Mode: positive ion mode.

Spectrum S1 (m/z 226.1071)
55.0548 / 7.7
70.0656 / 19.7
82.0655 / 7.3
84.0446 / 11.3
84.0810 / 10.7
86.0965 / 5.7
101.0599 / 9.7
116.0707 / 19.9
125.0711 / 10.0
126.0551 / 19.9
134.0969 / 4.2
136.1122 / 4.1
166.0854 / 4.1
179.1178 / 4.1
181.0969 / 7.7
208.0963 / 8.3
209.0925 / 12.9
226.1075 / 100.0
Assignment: Assigned ions: 126.0551 C6H8NO2+, 116.0707 C5H10NO2+. Ion C11H16NO4+, likely [M+H]+ of C11H15NO4; structure open. RT 0.6 min.

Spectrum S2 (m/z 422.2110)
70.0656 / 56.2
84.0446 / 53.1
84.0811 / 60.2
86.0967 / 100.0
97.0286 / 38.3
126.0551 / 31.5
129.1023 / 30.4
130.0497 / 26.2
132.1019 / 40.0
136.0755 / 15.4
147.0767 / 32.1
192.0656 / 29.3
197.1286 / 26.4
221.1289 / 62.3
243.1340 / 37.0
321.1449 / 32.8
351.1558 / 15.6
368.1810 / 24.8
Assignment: Ranked ion formulas (unconfirmed): C21H32N3O4S+ (92% of fragment height). Neutral losses: 3 H2O to 368.1810. Low-mass fragments fit 86.0967 C5H12N+, 84.0811 C5H10N+, 70.0656 C4H8N+. Often a marker: 86.0967 (leucine or isoleucine immonium), 84.0811 (lysine or pipecolate immonium), 70.0656 (proline immonium); isomers are possible. RT 0.7 min.

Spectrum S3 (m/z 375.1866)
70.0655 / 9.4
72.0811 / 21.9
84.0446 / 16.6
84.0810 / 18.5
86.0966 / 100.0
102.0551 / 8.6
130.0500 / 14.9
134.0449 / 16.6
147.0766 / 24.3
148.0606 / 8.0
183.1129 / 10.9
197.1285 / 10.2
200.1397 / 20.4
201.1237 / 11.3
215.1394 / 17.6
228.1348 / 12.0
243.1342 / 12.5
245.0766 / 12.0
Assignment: [M+H]+ of C15H26N4O7; a weak lead is Leu-Asp-Gln, CC(C)CC(N)C(=O)NC(CC(=O)O)C(=O)NC(CCC(N)=O)C(=O)O or something close to it. RT 0.5 min.
Structure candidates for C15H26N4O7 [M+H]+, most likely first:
- Leu-Asp-Gln, CC(C)CC(N)C(=O)NC(CC(=O)O)C(=O)NC(CCC(N)=O)C(=O)O (0.16)
- something else (0.84)

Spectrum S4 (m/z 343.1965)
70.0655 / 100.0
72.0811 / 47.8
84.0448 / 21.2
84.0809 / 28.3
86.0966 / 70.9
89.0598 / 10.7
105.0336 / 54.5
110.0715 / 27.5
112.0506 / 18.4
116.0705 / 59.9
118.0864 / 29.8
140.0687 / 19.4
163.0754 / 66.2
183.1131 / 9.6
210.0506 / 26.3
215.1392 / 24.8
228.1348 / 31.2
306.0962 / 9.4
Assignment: [M+H]+ of C15H26N4O5; a weak lead is Leu-Asn-Pro, CC(C)CC(N)C(=O)NC(CC(N)=O)C(=O)N1CCCC1C(=O)O or something close to it. RT 0.7 min.
Structure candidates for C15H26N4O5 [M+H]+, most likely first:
- Leu-Asn-Pro, CC(C)CC(N)C(=O)NC(CC(N)=O)C(=O)N1CCCC1C(=O)O (0.12)
- Ile-Asn-Pro, CCC(C)C(N)C(=O)NC(CC(N)=O)C(=O)N1CCCC1C(=O)O (0.06)
- something else (0.82)

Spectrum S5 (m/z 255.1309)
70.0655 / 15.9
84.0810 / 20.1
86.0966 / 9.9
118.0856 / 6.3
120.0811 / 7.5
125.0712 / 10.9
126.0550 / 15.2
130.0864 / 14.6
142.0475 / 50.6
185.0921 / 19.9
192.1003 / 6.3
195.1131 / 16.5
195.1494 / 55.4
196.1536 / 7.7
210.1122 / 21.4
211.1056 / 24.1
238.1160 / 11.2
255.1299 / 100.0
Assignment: Peaks explained: 211.1056 C8H16N2NaO3+, 142.0475 C4H9NNaO3+, 84.0810 C5H10N+. Ion C10H20N2NaO4+, likely [M+Na]+ of C10H20N2O4; structure open. Likely class: Carboxylic acids and derivatives. RT 0.6 min.

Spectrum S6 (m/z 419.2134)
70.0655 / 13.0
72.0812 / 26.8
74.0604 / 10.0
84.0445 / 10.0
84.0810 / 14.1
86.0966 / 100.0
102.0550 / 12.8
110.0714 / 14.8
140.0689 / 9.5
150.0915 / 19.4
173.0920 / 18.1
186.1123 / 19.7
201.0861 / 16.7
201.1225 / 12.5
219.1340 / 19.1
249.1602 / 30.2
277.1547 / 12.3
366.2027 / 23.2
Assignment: Ion C17H31N4O8+, likely [M+H]+ of C17H30N4O8; structure open. A better scan would help confirm this. RT 0.6 min.

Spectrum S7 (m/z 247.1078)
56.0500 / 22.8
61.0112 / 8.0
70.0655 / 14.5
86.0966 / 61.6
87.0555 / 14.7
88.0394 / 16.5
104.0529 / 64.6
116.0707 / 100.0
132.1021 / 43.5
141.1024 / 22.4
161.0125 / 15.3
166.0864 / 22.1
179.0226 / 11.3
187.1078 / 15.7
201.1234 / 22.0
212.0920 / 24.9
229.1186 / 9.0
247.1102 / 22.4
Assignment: Tentative composition C13H15N2O3+. A better scan would help confirm this. RT 0.7 min.

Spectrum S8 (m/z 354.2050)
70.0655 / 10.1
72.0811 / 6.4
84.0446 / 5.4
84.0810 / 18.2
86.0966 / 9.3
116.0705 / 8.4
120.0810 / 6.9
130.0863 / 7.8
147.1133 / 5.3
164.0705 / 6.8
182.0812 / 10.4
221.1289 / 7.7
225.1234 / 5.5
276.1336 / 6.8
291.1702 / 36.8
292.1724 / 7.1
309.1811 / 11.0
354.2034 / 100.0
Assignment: Low-mass fragments fit 86.0966 C5H12N+, 84.0810 C5H10N+, 70.0655 C4H8N+. Often a marker: 86.0966 (leucine or isoleucine immonium), 84.0810 (lysine or pipecolate immonium), 70.0655 (proline immonium); isomers are possible. RT 0.6 min.

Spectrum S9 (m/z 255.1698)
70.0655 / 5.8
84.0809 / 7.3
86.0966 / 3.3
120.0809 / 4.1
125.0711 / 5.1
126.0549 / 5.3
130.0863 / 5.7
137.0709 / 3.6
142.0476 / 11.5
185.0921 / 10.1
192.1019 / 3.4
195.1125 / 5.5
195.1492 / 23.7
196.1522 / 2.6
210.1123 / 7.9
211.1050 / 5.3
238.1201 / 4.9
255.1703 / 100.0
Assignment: Tentative composition C13H23N2O3+. This ion alone may not settle the call. RT 0.6 min.

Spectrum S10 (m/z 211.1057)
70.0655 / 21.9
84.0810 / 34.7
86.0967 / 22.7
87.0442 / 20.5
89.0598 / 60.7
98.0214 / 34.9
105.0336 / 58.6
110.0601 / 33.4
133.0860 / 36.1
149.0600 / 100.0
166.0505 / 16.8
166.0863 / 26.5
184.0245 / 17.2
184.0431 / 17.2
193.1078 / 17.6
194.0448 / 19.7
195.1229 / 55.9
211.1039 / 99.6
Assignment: Peaks explained: 133.0860 C6H13O3+, 105.0336 C7H5O+, 89.0598 C4H9O2+. Tentative composition C8H16N2NaO3+. RT 0.7 min.

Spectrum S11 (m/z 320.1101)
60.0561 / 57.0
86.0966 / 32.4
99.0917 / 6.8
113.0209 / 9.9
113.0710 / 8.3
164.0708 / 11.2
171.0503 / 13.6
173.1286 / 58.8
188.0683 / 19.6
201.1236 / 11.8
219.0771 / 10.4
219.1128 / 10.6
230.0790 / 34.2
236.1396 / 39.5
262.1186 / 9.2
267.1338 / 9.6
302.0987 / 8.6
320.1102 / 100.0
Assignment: Tentative composition C14H19NNaO6+. RT 0.6 min.
Structure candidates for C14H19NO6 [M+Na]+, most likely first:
- O=C(O)C(Cc1ccccc1)NCC(=O)C(O)C(O)CO (0.30)
- something else (0.70)

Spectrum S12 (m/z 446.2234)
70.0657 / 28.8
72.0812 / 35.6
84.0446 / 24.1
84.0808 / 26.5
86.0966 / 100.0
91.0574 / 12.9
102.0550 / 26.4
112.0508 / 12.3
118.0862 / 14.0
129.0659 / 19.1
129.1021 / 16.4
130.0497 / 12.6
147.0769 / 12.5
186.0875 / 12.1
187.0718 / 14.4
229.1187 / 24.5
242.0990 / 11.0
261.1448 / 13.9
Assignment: Ion C18H32N5O8+, likely [M+H]+ of C18H31N5O8; structure open. RT 0.6 min.

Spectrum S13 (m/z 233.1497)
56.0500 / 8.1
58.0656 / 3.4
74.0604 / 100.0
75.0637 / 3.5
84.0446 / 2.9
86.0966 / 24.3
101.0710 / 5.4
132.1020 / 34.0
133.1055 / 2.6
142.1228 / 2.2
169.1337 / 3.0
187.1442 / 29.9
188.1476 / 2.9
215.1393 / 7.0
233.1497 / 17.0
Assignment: Fragments: 215.1393 C10H19N2O3+, 187.1442 C9H19N2O2+, 132.1020 C6H14NO2+, 86.0966 C5H12N+, 74.0604 C3H8NO+, 56.0500 C3H6N+. Ion C10H21N2O4+, likely [M+H]+ of C10H20N2O4; structure open. Likely class: Carboxylic acids and derivatives. RT 0.6 min.
Structure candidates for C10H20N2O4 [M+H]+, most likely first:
- Threonylleucine, CC(C)CC(NC(=O)C(N)C(C)O)C(=O)O (0.30)
- Thr-Ile, CCC(C)C(NC(=O)C(N)C(C)O)C(=O)O (0.10)
- something else (0.60)

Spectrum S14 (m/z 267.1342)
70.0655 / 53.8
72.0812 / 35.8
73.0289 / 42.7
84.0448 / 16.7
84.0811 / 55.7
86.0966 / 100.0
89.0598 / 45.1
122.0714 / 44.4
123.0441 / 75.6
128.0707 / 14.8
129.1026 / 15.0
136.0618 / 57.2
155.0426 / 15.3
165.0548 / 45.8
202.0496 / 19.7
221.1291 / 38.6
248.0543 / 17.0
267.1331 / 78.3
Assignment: Ion C13H19N2O4+, likely [M+H]+ of C13H18N2O4; structure open. RT 0.7 min.

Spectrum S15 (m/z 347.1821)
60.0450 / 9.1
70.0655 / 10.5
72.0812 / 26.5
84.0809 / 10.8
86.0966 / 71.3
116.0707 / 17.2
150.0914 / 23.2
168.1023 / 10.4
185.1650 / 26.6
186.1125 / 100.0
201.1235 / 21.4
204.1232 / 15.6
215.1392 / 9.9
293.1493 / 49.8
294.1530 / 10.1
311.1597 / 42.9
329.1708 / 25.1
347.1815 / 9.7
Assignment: Ion C15H27N2O7+, likely [M+H]+ of C15H26N2O7; structure open. Likely class: Carboxylic acids and derivatives. RT 0.7 min.

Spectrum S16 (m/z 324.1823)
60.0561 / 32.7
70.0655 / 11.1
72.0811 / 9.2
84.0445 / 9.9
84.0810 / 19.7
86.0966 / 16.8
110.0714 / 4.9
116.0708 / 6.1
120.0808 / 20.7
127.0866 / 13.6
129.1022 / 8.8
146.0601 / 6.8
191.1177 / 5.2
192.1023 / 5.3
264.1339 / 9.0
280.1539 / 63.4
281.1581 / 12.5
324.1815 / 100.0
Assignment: Ranked ion formulas (unconfirmed): C17H26NO5+ (71% of fragment height). Low-mass fragments fit 120.0808 C8H10N+, 86.0966 C5H12N+, 84.0810 C5H10N+. Often a marker: 120.0808 (phenylalanine immonium), 86.0966 (leucine or isoleucine immonium), 84.0810 (lysine or pipecolate immonium); isomers are possible. RT 0.6 min.

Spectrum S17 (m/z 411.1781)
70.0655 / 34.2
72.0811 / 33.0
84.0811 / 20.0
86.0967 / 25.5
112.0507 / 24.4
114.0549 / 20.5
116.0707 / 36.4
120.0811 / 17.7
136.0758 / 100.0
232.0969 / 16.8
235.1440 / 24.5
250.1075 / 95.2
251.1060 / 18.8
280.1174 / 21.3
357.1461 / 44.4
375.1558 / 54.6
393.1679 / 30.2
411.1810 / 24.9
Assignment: Ion C19H27N2O8+, likely [M+H]+ of C19H26N2O8; structure open. RT 0.6 min.
Structure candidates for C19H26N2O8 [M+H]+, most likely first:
- O=C(O)C1CCCN1C(=O)C(Cc1ccc(O)cc1)NCC1(O)OCC(O)C1O (in silico) (0.17)
- something else (0.83)

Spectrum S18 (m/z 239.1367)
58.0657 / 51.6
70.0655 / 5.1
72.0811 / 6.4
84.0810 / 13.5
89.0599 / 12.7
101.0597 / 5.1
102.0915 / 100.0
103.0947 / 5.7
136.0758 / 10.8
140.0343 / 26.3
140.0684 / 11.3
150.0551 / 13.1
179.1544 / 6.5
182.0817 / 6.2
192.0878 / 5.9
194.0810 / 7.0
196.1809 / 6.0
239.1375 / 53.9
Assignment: Ion C10H20N2NaO3+, likely [M+Na]+ of C10H20N2O3; structure open. Likely class: Carboxylic acids and derivatives. A better scan would help confirm this. RT 0.5 min.

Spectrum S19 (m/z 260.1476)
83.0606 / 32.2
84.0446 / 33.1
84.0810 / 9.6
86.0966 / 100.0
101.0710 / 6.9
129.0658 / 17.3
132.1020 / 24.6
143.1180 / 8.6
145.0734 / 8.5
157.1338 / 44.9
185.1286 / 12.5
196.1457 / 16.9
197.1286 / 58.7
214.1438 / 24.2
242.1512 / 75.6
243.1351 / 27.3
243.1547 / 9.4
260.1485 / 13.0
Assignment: Tentative composition C12H22NO5+. Some main peaks are unassigned, so the spectrum may be mixed. RT 0.5 min.

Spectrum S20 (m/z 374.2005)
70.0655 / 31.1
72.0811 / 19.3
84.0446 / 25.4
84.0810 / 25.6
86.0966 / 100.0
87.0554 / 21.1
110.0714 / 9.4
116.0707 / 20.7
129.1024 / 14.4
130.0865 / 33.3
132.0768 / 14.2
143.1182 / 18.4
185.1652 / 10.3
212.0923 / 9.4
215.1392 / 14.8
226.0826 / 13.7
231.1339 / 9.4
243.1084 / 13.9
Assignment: Low-mass fragments fit 86.0966 C5H12N+, 84.0810 C5H10N+, 70.0655 C4H8N+. Often a marker: 86.0966 (leucine or isoleucine immonium), 84.0810 (lysine or pipecolate immonium), 70.0655 (proline immonium); isomers are possible. RT 0.7 min.

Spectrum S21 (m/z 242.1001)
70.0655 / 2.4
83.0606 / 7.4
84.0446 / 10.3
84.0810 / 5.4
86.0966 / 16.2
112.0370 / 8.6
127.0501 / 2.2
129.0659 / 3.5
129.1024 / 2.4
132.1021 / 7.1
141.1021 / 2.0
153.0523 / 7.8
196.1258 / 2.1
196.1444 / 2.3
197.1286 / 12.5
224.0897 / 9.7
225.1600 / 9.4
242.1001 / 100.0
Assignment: [M+Na]+ of C9H17NO5; best candidate, uncertain: pantothenic acid, CC(C)(CO)C(O)C(=O)NCCC(=O)O. RT 0.6 min.
Structure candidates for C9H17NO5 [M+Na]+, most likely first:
- pantothenic acid, CC(C)(CO)C(O)C(=O)NCCC(=O)O (0.58)
- something else (0.42)

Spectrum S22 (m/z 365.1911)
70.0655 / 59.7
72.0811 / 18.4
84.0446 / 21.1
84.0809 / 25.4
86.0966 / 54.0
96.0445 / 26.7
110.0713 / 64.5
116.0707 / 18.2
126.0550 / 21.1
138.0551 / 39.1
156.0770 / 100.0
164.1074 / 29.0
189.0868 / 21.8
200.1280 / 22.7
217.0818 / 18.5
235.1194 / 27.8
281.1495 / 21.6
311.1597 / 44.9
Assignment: Ion C15H29N2O8+, likely [M+H]+ of C15H28N2O8; structure open. A better scan would help confirm this. RT 0.5 min.

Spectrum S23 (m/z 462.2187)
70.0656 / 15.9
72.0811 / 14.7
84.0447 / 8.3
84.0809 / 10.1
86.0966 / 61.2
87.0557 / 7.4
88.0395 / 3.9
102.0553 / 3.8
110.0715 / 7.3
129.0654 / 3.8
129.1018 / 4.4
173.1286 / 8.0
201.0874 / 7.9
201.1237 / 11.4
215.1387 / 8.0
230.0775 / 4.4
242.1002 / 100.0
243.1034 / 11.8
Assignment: Assigned ions: 201.1237 C9H17N2O3+, 86.0966 C5H12N+, 72.0811 C4H10N+, 70.0656 C4H8N+. Tentative composition C18H32N5O9+. RT 0.6 min.

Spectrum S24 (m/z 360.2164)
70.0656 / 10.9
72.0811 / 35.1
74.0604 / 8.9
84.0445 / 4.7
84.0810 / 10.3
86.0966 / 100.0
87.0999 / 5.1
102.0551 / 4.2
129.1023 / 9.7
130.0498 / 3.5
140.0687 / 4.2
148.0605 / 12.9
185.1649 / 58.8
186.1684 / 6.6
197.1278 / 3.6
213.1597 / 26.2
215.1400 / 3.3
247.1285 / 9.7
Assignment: [M+H]+ of C16H29N3O6; a weak lead is Leu-Val-Glu, CC(C)CC(N)C(=O)NC(C(=O)NC(CCC(=O)O)C(=O)O)C(C)C or something close to it. Likely class: Polypeptides. RT 0.7 min.
Structure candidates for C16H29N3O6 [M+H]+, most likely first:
- Leu-Val-Glu, CC(C)CC(N)C(=O)NC(C(=O)NC(CCC(=O)O)C(=O)O)C(C)C (0.08)
- Val-Leu-Glu, CC(C)CC(NC(=O)C(N)C(C)C)C(=O)NC(CCC(=O)O)C(=O)O (0.06)
- something else (0.86)

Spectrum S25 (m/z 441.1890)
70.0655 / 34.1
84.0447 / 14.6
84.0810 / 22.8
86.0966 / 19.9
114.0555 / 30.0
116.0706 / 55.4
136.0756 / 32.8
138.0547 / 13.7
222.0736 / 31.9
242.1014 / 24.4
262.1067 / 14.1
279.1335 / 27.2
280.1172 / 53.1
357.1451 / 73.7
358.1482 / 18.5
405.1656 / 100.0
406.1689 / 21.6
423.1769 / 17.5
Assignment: Tentative composition C20H29N2O9+. RT 0.6 min.
Structure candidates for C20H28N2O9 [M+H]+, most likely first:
- O=C(CNC(Cc1ccc(O)cc1)C(=O)N1CCCC1C(=O)O)C(O)C(O)C(O)CO (in silico) (0.08)
- NC(Cc1ccc(O)cc1)C(=O)N1CCCC1C(=O)OCC1OC(O)C(O)C(O)C1O (0.05)
- O=C(O)C1CCCN1C(=O)C(Cc1ccc(O)cc1)NCC1(O)OC(CO)C(O)C1O (in silico) (0.03)
- something else (0.84)

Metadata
Organism: Mus musculus
Instrument: Q Exactive
Material: feces
Method: C18 UHPLC, Q Exactive, positive mode
Strain: C57BL/6N
Title: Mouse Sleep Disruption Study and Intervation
